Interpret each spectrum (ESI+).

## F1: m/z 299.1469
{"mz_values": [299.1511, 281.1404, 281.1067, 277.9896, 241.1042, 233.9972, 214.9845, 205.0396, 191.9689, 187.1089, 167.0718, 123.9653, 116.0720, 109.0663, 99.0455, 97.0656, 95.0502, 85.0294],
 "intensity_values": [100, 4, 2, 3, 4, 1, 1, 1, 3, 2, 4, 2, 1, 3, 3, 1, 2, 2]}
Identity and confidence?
Small ions: 97.0656 C6H9O+. No formula scored well. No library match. RT = 50 s

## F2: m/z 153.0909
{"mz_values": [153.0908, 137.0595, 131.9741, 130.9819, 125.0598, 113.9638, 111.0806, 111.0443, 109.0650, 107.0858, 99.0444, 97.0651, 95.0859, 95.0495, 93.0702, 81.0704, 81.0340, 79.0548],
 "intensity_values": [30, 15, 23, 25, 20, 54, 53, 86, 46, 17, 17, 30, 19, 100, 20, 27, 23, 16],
 "label": ["", "C8H9O2+ (loss of CH4)", "", "", "C7H9O2+ (loss of C2H4)", "", "C7H11O+ (loss of C2H2O)", "C6H7O2+ (loss of C3H6)", "C7H9O+ (loss of C2H4O)", "C8H11+ (loss of CH2O2)", "C5H7O2+ (loss of C4H6)", "C6H9O+ (loss of C3H4O)", "C7H11+ (loss of C2H2O2)", "C6H7O+ (loss of C3H6O)", "C7H9+ (loss of C2H4O2)", "C6H9+ (loss of C3H4O2)", "C5H5O+ (loss of C4H8O)", "C6H7+ (loss of C3H6O2)"]}
Identity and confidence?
Likely formula C9H12O2 ([M+H]+, ion C9H13O2+). RT = 47 s

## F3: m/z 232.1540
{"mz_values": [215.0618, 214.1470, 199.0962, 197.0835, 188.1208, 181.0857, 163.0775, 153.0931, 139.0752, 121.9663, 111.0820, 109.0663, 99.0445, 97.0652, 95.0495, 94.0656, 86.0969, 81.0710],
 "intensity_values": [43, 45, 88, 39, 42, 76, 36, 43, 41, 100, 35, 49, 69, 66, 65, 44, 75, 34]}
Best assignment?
The ion is C11H22NO4+. Much of the strong signal is not assigned to this ion. RT = 49 s

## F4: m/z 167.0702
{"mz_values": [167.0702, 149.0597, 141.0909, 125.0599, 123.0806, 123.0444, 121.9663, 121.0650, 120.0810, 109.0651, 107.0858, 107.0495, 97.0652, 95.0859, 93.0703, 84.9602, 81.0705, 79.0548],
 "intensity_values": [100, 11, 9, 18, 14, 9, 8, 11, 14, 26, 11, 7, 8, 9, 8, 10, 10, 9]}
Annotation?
Neutral losses: H2O to 149.0597, C2H2O to 125.0599, CH2O2 to 121.0650, C3H2O3 to 81.0705. Small ions: 125.0599 C7H9O2+, 123.0444 C7H7O2+, 121.0650 C8H9O+, 109.0651 C7H9O+, 107.0858 C8H11+, 107.0495 C7H7O+, 97.0652 C6H9O+, 95.0859 C7H11+, 93.0703 C7H9+, 81.0705 C6H9+, 79.0548 C6H7+. No formula scored well. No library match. RT = 51 s

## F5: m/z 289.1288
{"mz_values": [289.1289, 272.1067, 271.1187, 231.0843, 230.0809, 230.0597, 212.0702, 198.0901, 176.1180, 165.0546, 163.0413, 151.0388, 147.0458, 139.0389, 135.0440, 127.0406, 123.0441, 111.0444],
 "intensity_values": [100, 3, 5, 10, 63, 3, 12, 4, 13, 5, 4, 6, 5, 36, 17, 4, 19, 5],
 "label": ["C14H17N4O3+ (precursor)", "", "C14H15N4O2+ (loss of H2O)", "", "C13H12NO3+ (loss of CH5N3)", "", "C13H10NO2+ (loss of CH7N3O)", "", "C10H14N3+", "C9H9O3+", "", "C8H7O3+", "", "C7H7O3+", "C8H7O2+", "", "C7H7O2+", "C6H7O2+"]}
Identity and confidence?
Likely formula C14H16N4O3 ([M+H]+, ion C14H17N4O3+). RT = 46 s

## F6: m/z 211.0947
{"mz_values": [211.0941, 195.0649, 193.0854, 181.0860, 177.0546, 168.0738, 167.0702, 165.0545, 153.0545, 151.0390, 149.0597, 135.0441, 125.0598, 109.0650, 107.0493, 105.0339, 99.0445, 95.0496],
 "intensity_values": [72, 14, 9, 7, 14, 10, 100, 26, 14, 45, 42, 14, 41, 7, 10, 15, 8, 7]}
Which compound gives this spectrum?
Ion formula probably C9H16NaO4+. This scan alone may not settle the call. RT = 50 s

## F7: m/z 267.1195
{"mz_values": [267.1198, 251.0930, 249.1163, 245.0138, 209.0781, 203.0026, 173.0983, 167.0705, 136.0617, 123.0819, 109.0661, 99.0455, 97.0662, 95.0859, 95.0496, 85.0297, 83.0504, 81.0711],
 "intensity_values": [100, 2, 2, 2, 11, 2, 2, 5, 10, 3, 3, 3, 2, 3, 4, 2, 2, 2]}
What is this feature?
Ion formula probably C12H20NaO5+. This scan alone may not settle the call. RT = 47 s

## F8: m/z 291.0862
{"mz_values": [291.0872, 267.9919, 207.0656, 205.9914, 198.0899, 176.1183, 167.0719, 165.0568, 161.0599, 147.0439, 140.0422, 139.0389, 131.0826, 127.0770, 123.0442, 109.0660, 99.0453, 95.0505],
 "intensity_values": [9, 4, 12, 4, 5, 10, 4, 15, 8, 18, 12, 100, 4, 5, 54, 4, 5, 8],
 "label": ["C15H15O6+ (precursor)", "", "C11H11O4+ (loss of C4H4O2)", "", "", "", "", "", "C10H9O2+", "C9H7O2+", "", "C7H7O3+", "", "", "C7H7O2+", "", "", ""]}
What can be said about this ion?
[M+H]+ of C15H14O6; best candidate, uncertain: epicatechin, Oc1cc(O)c2c(c1)OC(c1ccc(O)c(O)c1)C(O)C2. Class: Flavonoids. RT = 49 s.
Structure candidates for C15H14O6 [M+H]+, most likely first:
- epicatechin, Oc1cc(O)c2c(c1)OC(c1ccc(O)c(O)c1)C(O)C2 (0.50)
- Oc1cc(O)c(CC2OC2c2ccc(O)c(O)c2)c(O)c1 (0.03)
- something else (0.47)

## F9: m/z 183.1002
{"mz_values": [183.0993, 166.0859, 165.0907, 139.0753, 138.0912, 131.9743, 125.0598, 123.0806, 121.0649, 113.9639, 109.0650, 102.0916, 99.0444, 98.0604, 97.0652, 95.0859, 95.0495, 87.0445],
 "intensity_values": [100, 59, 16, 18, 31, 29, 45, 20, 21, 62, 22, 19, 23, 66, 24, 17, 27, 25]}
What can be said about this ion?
Neutral losses: H2O to 165.0907. Small ions: 138.0912 C8H12NO+, 125.0598 C7H9O2+, 121.0649 C8H9O+, 109.0650 C7H9O+, 102.0916 C5H12NO+, 99.0444 C5H7O2+, 97.0652 C6H9O+, 95.0859 C7H11+, 95.0495 C6H7O+, 87.0445 C4H7O2+. No formula scored well. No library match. RT = 48 s

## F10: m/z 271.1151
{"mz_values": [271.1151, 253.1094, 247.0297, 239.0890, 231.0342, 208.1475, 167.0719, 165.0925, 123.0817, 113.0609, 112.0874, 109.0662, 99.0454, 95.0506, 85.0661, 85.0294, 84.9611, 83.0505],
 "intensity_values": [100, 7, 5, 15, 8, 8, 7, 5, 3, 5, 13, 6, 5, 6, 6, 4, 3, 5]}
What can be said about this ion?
Ion formula probably C11H20NaO6+. The call may need more than this one scan. RT = 50 s

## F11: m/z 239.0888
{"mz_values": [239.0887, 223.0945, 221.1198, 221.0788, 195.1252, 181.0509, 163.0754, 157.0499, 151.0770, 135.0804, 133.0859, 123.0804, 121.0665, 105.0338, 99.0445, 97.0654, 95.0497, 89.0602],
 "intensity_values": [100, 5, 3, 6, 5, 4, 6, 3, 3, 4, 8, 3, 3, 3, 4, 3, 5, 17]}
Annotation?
Ion formula probably C10H16NaO5+. This scan alone may not settle the call. RT = 49 s

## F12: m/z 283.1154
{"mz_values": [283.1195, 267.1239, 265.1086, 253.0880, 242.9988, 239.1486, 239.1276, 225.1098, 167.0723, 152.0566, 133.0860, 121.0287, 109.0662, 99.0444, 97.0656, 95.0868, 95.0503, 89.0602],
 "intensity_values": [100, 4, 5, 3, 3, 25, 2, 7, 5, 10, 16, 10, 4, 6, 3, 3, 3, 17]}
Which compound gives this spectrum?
Small ions: 99.0444 C5H7O2+, 89.0602 C4H9O2+. Often a marker: 89.0602 (polyethylene glycol unit); isomers are possible. No formula scored well. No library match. RT = 50 s

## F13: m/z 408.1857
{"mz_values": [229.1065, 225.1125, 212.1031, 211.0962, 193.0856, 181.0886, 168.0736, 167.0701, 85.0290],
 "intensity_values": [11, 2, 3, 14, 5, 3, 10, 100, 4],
 "label": ["C11H17O5+", "", "", "C11H15O4+", "C11H13O3+", "", "", "C9H11O3+", ""]}
Best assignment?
[M+NH4]+ of C17H26O10; a weak lead is COc1cc(CC(O)CO)cc(OC)c1OC1OC(CO)C(O)C(O)C1O or something close to it. RT = 47 s.
Structure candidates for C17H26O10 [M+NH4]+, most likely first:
- COc1cc(CC(O)CO)cc(OC)c1OC1OC(CO)C(O)C(O)C1O (0.53)
- Todatriol glucoside, COc1cc(CC(O)COC2OC(CO)C(O)C(O)C2O)cc(O)c1OC (0.10)
- COc1cc(CC(O)COC2OC(CO)C(O)C(O)C2O)cc(OC)c1O (0.06)
- something else (0.31)

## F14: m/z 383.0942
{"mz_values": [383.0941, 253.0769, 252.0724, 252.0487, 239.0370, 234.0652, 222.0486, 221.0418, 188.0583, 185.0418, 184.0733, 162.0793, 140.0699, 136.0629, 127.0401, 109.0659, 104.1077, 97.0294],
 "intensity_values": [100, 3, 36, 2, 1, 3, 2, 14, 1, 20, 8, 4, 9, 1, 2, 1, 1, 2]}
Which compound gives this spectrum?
Ion formula probably C15H20NaO10+. RT = 48 s

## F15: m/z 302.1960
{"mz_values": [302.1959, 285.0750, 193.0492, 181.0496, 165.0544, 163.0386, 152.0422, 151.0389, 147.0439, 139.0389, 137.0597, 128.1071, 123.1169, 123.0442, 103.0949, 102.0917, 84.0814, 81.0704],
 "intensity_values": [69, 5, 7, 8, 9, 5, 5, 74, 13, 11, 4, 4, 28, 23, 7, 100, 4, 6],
 "label": ["C15H28NO5+ (precursor)", "", "", "", "C9H9O3+", "C9H7O3+", "", "C8H7O3+", "C9H7O2+", "C7H7O3+", "C8H9O2+", "C7H14NO+", "C9H15+", "C7H7O2+", "", "C5H12NO+", "", "C6H9+"]}
What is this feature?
Likely CC1(C)CC(OC(=O)CCC(=O)O)CC(C)(C)N1CCO (C15H27NO5, [M+H]+). RT = 49 s.
Structure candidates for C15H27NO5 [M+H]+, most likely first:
- CC1(C)CC(OC(=O)CCC(=O)O)CC(C)(C)N1CCO (0.70)
- something else (0.30)

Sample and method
Listed for the study as a whole: Homo sapiens, environmental samples
MS platform: Orbitrap (Q-Exactive)
Study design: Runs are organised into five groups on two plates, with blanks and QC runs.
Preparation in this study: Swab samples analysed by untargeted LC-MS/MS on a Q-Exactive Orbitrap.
Sample: material: swab
Repository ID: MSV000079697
